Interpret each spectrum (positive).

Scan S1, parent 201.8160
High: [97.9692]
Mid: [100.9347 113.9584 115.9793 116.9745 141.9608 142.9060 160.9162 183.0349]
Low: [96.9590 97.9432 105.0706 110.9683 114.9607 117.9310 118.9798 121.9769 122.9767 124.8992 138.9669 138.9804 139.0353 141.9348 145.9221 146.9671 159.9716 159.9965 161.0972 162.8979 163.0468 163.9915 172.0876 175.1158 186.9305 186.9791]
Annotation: Reads as inorganic or metal-containing ion. Estimated probability 0.65. Retention time: 0.2 min.

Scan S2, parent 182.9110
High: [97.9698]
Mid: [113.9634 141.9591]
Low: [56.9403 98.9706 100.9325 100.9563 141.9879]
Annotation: Reads as inorganic or metal-containing ion. Estimated probability 0.80. Retention time: 0.2 min.

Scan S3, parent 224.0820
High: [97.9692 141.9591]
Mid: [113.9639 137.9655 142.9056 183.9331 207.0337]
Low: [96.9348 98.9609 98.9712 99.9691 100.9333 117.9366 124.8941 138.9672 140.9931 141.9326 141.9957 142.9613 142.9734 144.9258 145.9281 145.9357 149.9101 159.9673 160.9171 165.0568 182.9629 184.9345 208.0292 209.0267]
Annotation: Reads as inorganic or metal-containing ion. Estimated probability 0.80. Retention time: 0.2 min.

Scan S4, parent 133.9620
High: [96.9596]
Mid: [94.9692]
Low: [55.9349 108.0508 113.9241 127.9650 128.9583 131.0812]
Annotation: Reads as inorganic or metal-containing ion. Estimated probability 0.80. Retention time: 0.2 min.

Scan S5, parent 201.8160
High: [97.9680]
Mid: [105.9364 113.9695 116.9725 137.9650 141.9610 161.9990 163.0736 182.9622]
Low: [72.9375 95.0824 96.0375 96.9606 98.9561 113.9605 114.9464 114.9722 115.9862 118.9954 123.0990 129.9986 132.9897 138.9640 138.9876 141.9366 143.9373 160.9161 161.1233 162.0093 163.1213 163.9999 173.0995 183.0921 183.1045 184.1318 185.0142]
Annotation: Reads as inorganic or metal-containing ion. Estimated probability 0.65. Retention time: 0.2 min.

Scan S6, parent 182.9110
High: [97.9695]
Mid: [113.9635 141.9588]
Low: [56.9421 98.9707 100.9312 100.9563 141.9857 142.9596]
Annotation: Reads as inorganic or metal-containing ion. Estimated probability 0.80. Retention time: 0.2 min.

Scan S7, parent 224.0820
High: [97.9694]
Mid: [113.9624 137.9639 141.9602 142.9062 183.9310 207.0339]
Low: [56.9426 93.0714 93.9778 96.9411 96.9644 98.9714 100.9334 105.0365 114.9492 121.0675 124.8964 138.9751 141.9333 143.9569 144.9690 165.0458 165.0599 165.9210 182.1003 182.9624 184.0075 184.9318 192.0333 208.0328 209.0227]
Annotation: Reads as inorganic or metal-containing ion. Estimated probability 0.80. Retention time: 0.2 min.

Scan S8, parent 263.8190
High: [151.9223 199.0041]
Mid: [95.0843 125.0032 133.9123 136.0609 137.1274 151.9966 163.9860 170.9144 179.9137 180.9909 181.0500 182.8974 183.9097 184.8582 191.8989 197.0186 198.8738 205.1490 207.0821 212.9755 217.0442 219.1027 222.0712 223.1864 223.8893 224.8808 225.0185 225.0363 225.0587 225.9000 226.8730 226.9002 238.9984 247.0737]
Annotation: Tentative composition C3BrKNO2S2+. Much of the strong signal is not assigned to this ion. Retention time: 0.2 min.

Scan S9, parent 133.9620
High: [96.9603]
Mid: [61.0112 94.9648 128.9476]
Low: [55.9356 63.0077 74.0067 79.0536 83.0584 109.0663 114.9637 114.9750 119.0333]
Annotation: Reads as inorganic or metal-containing ion. Estimated probability 0.80. Retention time: 0.2 min.

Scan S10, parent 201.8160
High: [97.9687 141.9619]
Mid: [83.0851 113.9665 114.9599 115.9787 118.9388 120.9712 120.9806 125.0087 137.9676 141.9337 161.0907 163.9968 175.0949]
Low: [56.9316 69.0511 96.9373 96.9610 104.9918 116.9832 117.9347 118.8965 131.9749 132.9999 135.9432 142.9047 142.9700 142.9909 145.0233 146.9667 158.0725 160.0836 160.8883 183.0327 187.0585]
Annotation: Reads as inorganic or metal-containing ion. Estimated probability 0.65. Retention time: 0.2 min.

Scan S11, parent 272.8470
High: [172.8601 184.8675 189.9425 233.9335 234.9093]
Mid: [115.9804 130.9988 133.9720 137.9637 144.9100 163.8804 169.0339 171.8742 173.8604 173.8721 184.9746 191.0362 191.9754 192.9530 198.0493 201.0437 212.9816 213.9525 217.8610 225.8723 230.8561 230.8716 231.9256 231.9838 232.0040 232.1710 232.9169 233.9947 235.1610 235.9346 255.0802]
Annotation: Reads as inorganic or metal-containing ion. Estimated probability 0.65. Retention time: 0.2 min.

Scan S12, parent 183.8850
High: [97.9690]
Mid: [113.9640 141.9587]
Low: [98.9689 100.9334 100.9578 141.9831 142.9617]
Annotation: Reads as inorganic or metal-containing ion. Estimated probability 0.80. Retention time: 0.2 min.

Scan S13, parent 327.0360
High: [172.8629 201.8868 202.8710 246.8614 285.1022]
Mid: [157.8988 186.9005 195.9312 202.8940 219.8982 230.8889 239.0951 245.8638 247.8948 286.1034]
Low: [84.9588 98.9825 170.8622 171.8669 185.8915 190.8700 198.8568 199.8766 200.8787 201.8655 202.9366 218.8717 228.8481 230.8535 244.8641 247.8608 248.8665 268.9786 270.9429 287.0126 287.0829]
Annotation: Reads as inorganic or metal-containing ion. Estimated probability 0.65. Retention time: 0.2 min.

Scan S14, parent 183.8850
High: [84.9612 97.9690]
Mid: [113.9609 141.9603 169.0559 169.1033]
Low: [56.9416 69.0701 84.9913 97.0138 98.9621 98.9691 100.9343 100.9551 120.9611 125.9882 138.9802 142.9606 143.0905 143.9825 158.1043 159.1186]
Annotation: Reads as inorganic or metal-containing ion. Estimated probability 0.65. Retention time: 0.3 min.

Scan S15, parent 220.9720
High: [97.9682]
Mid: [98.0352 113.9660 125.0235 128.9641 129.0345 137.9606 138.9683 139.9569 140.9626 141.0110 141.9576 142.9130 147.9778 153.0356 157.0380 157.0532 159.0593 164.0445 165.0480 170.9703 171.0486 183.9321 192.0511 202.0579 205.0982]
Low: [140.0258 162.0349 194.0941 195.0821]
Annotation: No formula scored well. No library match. Retention time: 0.3 min.

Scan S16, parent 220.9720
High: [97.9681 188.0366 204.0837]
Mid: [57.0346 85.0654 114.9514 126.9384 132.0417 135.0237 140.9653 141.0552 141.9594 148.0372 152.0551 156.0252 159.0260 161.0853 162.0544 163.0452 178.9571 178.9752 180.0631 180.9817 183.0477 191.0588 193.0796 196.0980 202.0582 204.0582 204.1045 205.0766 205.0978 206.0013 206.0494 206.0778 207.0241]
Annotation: No formula scored well. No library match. Retention time: 0.3 min.

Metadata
Source: Lecanicillium psalliotae
Acquired on: Xevo TQ MS
Run details: medium: brown rice; strain: H35
Project: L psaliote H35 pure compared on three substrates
